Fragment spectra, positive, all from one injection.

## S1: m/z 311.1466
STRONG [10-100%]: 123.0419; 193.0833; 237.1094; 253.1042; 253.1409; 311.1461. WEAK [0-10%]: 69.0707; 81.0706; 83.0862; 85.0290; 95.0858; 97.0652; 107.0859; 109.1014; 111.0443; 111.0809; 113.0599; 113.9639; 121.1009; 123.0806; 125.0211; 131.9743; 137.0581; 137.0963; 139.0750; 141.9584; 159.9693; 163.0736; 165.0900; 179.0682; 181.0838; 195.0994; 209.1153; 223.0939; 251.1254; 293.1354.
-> Ion C14H24NaO6+, likely [M+Na]+ of C14H24O6; structure open. Confidence 0.91. tR 14.7 min.
Peak assignments: 69.0707 = C5H9+ | 81.0706 = C6H9+ | 83.0862 = C6H11+ | 85.0290 = C4H5O2+ | 95.0858 = C7H11+ | 97.0652 = C6H9O+ | 107.0859 = C8H11+ | 109.1014 = C8H13+ | 111.0443 = C6H7O2+ | 111.0809 = C7H11O+ | 113.0599 = C6H9O2+ | 123.0419 = C5H8NaO2+ | 125.0211 = C4H6NaO3+ | 137.0581 = C6H10NaO2+ | 137.0963 = C9H13O+ | 139.0750 = C8H11O2+ | 163.0736 = C8H12NaO2+ | 165.0900 = C8H14NaO2+ | 179.0682 = C8H12NaO3+ | 181.0838 = C8H14NaO3+ | 193.0833 = C9H14NaO3+ | 195.0994 = C9H16NaO3+ | 209.1153 = C10H18NaO3+ | 223.0939 = C10H16NaO4+ | 251.1254 = C12H20NaO4+ | 253.1409 = C12H22NaO4+ | 311.1461 = precursor

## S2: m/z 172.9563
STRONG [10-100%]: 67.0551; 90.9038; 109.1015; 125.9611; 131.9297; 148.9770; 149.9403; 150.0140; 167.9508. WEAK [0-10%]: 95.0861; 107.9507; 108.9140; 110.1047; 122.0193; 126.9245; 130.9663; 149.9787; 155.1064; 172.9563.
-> Likely inorganic or metal-containing ion. Confidence 0.80. tR 14.7 min.

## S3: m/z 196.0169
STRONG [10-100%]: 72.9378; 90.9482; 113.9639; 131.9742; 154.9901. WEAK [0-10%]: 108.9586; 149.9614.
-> Likely inorganic or metal-containing ion. Confidence 0.80. tR 14.8 min.

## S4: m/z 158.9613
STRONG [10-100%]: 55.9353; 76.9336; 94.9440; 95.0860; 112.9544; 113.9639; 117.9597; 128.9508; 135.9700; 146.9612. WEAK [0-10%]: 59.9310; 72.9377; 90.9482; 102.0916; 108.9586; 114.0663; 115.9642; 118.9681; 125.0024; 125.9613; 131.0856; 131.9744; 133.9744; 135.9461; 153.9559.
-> Likely inorganic or metal-containing ion. Confidence 0.80. tR 14.8 min.

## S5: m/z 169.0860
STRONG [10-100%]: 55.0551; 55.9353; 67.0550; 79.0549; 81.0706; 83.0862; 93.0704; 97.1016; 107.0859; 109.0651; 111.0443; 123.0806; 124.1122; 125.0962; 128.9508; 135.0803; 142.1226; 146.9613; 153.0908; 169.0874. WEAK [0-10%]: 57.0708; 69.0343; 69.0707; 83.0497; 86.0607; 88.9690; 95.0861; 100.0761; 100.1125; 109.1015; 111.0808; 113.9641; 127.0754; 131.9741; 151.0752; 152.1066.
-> Ion C9H13O3+, likely [M+H]+ of C9H12O3; structure open. Confidence 0.86. tR 14.8 min.
Peak assignments: 55.0551 = C4H7+ | 57.0708 = C4H9+ | 67.0550 = C5H7+ | 69.0343 = C4H5O+ | 69.0707 = C5H9+ | 79.0549 = C6H7+ | 81.0706 = C6H9+ | 83.0497 = C5H7O+ | 83.0862 = C6H11+ | 93.0704 = C7H9+ | 95.0861 = C7H11+ | 97.1016 = C7H13+ | 107.0859 = C8H11+ | 109.0651 = C7H9O+ | 111.0443 = C6H7O2+ | 111.0808 = C7H11O+ | 125.0962 = C8H13O+ | 127.0754 = C7H11O2+ | 151.0752 = C9H11O2+ | 169.0874 = precursor

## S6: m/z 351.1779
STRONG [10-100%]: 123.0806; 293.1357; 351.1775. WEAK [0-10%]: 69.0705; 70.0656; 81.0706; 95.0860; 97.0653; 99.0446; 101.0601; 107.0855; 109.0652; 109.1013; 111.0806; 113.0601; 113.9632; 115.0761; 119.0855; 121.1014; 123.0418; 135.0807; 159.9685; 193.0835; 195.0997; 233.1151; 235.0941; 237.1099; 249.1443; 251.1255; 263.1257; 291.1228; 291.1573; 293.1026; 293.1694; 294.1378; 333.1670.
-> Ion C17H28NaO6+, likely [M+Na]+ of C17H28O6; structure open. A better scan would help confirm this. Confidence 0.82. tR 14.8 min.
Peak assignments: 69.0705 = C5H9+ | 81.0706 = C6H9+ | 95.0860 = C7H11+ | 97.0653 = C6H9O+ | 99.0446 = C5H7O2+ | 101.0601 = C5H9O2+ | 107.0855 = C8H11+ | 109.0652 = C7H9O+ | 109.1013 = C8H13+ | 111.0806 = C7H11O+ | 113.0601 = C6H9O2+ | 115.0761 = C6H11O2+ | 119.0855 = C9H11+ | 123.0418 = C5H8NaO2+ | 135.0807 = C9H11O+ | 193.0835 = C9H14NaO3+ | 195.0997 = C9H16NaO3+ | 233.1151 = C12H18NaO3+ | 235.0941 = C11H16NaO4+ | 237.1099 = C11H18NaO4+ | 251.1255 = C12H20NaO4+ | 263.1257 = C13H20NaO4+ | 291.1573 = C15H24NaO4+ | 333.1670 = C17H26NaO5+ | 351.1775 = precursor

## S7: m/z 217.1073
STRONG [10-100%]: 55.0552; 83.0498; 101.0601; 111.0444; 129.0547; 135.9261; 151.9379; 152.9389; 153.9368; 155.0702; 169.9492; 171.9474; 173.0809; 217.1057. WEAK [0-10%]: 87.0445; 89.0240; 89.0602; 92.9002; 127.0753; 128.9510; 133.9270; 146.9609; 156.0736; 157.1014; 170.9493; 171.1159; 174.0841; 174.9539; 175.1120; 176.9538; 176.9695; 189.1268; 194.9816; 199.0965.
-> Mass differences fit C6H10O5 to 55.0552. By mass alone: 129.0547 C6H9O3+, 111.0444 C6H7O2+, 101.0601 C5H9O2+, 89.0602 C4H9O2+, 83.0498 C5H7O+. tR 14.8 min.

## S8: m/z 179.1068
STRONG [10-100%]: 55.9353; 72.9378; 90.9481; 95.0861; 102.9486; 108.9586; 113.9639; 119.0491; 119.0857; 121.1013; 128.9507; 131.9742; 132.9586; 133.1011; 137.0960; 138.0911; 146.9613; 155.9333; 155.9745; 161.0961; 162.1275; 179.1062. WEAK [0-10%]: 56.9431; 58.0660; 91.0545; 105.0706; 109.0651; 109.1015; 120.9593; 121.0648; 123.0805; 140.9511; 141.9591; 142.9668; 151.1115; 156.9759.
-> Composition C11H15O2+; not identified further. A better scan would help confirm this. Much of the strong signal is not assigned to this ion. tR 14.8 min.

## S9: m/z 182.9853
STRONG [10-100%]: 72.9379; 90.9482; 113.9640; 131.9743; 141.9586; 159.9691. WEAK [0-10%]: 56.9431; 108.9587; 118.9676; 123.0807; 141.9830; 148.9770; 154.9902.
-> Likely inorganic or metal-containing ion. Confidence 0.80. tR 14.8 min.

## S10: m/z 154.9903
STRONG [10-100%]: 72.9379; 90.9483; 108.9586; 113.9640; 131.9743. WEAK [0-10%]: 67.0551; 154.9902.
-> Likely inorganic or metal-containing ion. Confidence 0.80. tR 14.8 min.

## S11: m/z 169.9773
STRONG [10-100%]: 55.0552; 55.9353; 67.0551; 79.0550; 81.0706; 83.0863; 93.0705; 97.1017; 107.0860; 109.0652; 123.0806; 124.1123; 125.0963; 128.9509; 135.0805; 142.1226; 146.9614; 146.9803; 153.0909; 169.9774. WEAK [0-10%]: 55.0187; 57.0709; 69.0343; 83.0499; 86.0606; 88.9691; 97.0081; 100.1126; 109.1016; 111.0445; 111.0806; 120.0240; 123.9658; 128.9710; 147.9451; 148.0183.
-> Likely inorganic or metal-containing ion. A better scan would help confirm this. Confidence 0.78. tR 14.9 min.

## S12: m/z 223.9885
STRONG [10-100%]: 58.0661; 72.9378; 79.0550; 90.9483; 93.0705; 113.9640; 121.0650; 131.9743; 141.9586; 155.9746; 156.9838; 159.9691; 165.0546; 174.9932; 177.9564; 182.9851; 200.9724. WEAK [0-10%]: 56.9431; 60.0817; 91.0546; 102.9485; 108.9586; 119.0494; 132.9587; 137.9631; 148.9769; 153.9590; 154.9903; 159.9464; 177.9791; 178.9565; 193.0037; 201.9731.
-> Likely inorganic or metal-containing ion. Confidence 0.80. tR 14.9 min.

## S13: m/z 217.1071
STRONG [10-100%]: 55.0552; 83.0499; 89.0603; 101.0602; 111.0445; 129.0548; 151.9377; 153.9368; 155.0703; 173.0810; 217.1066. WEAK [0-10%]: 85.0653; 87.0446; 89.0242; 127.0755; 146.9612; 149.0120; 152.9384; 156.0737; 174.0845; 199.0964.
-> [M+H]+ of C10H16O5; a weak lead is Lactone G (AA-DEG), O=C1CCCCC(=O)OCCOCCO1 or something close to it. Confidence 0.61. tR 15.0 min.
Peak assignments: 55.0552 = C4H7+ | 83.0499 = C5H7O+ | 89.0242 = C3H5O3+ | 89.0603 = C4H9O2+ | 101.0602 = C5H9O2+ | 111.0445 = C6H7O2+ | 127.0755 = C7H11O2+ | 129.0548 = C6H9O3+ | 155.0703 = C8H11O3+ | 173.0810 = C8H13O4+ | 199.0964 = C10H15O4+ | 217.1066 = precursor
Ranked candidates for C10H16O5 [M+H]+: Lactone G (AA-DEG), O=C1CCCCC(=O)OCCOCCO1 0.31 | other 0.69

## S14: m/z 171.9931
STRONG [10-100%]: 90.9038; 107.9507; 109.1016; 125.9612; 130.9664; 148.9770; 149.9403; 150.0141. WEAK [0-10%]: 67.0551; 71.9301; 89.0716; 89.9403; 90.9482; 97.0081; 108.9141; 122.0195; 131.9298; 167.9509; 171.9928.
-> Likely inorganic or metal-containing ion. Confidence 0.80. tR 15.0 min.

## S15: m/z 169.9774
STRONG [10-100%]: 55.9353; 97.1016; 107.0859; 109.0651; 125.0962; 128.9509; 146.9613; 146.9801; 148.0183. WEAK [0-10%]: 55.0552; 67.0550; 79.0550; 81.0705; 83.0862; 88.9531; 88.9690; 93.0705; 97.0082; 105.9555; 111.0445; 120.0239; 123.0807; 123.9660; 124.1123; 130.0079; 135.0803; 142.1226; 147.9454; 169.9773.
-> Likely inorganic or metal-containing ion. Confidence 0.80. tR 15.0 min.

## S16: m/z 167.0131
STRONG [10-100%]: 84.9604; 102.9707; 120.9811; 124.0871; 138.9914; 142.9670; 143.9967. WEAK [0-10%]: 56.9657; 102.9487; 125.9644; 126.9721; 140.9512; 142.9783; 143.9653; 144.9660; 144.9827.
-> Likely inorganic or metal-containing ion. Confidence 0.80. tR 15.1 min.

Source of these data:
Source given for the study: environmental samples
Sample: method: laboratory 12; extract: PPL solid-phase extraction; material: algae extract 15% in marine DOM
Dataset: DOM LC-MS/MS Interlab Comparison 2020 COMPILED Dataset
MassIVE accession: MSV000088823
